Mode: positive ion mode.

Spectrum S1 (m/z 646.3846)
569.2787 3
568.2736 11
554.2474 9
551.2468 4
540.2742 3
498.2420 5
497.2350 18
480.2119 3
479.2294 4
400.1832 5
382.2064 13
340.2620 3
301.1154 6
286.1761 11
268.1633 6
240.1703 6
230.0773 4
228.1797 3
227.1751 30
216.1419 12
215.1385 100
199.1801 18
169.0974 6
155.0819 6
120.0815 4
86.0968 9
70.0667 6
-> Fragments with one fitting formula: 169.0974 C8H13N2O2+, 86.0968 C5H12N+. Retention 4.2 min.

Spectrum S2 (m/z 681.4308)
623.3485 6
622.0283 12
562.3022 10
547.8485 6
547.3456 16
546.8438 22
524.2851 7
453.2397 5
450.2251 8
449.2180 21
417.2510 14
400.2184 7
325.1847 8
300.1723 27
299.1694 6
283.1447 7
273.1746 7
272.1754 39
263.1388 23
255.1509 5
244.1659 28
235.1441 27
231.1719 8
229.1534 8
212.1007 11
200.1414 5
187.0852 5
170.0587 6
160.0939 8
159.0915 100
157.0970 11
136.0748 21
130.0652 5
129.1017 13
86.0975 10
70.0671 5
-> Ion formula probably C32H57N8O8+. The call may need more than this one scan. Retention 4.2 min.
Peak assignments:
130.0652 C9H8N+
136.0748 C8H10NO+
157.0970 C7H13N2O2+
159.0915 C10H11N2+
229.1534 C11H21N2O3+
235.1441 C13H19N2O2+
244.1659 C11H22N3O3+
263.1388 C14H19N2O3+
272.1754 C16H22N3O+
283.1447 C17H19N2O2+
299.1694 C12H27O8+
300.1723 C19H24O3+•
325.1847 C14H29O8+
400.2184 C17H30N5O6+
417.2510 C24H35NO5+•
453.2397 C15H33N8O8+
547.3456 C24H47N6O8+
623.3485 C28H47N8O8+ (C4H10 lost)

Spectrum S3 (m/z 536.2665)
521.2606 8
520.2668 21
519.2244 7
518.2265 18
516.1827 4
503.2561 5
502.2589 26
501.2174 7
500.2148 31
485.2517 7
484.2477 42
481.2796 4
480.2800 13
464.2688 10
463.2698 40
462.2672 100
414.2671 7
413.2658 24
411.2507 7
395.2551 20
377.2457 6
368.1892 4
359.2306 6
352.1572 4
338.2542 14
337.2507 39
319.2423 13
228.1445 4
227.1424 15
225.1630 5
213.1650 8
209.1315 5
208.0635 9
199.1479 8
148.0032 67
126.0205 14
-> [M+Na]+ of C26H43NO7S; a weak lead is CC(CCC(=O)NCCS(=O)(=O)O)C1CCC2C3C(O)CC4CC(O)CCC4(C)C3CC(=O)C12C or something close to it. Retention 4.3 min.
Peak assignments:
199.1479 C15H19+
208.0635 C7H14NO4S+
209.1315 C16H17+
225.1630 C17H21+
227.1424 C16H19O+
337.2507 C22H34NaO+
368.1892 C19H30NO4S+
395.2551 C24H36NaO3+
411.2507 C24H36NaO4+
413.2658 C24H38NaO4+
462.2672 C26H40NO4S+ (H3NaO3 lost)

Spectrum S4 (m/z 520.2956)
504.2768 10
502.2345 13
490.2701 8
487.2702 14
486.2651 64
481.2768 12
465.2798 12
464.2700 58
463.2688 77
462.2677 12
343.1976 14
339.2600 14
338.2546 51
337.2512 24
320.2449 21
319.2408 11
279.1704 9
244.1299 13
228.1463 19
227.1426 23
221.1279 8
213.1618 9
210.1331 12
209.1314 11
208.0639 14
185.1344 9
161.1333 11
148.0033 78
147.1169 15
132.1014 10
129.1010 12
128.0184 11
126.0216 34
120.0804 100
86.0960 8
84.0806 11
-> Fragments with one fitting formula: 147.1169 C11H15+, 132.1014 C6H14NO2+, 86.0960 C5H12N+, 84.0806 C5H10N+. Retention 4.3 min.

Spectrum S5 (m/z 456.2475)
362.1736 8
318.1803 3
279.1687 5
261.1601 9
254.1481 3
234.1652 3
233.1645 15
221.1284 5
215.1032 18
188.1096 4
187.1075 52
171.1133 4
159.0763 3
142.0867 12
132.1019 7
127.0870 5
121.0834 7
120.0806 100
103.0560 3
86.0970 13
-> Fragments with one fitting formula: 132.1019 C6H14NO2+. Retention 4.5 min.

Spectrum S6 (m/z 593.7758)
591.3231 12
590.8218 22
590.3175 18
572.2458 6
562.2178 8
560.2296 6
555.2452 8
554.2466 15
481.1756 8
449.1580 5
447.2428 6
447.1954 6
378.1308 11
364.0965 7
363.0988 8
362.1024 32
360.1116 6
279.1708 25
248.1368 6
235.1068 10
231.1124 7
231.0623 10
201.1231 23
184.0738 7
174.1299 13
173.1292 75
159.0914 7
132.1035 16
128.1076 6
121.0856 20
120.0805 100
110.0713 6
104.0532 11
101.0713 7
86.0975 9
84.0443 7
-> Fragments with one fitting formula: 159.0914 C10H11N2+, 110.0713 C5H8N3+, 101.0713 C4H9N2O+, 84.0443 C4H6NO+. Retention 4.4 min.

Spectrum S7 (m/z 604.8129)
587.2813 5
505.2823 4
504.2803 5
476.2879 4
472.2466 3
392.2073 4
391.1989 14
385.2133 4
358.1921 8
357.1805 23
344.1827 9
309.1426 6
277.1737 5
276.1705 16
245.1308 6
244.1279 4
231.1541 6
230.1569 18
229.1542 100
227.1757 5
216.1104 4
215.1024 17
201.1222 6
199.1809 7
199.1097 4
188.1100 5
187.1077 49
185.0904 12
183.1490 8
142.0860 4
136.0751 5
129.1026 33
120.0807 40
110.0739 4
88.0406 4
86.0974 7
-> Fragments with one fitting formula: 136.0751 C8H10NO+. Retention 4.5 min.

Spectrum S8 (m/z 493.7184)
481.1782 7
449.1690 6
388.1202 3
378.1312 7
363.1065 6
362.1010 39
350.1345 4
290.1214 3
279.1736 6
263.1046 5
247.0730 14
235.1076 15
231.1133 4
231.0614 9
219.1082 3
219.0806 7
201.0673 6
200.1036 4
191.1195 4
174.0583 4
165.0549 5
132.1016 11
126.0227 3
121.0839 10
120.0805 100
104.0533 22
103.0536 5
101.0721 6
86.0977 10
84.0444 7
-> Fragments with one fitting formula: 132.1016 C6H14NO2+, 103.0536 C8H7+, 84.0444 C4H6NO+. Retention 4.2 min.

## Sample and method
Source: Mus musculus
Mass spectrometer: impact
Sample: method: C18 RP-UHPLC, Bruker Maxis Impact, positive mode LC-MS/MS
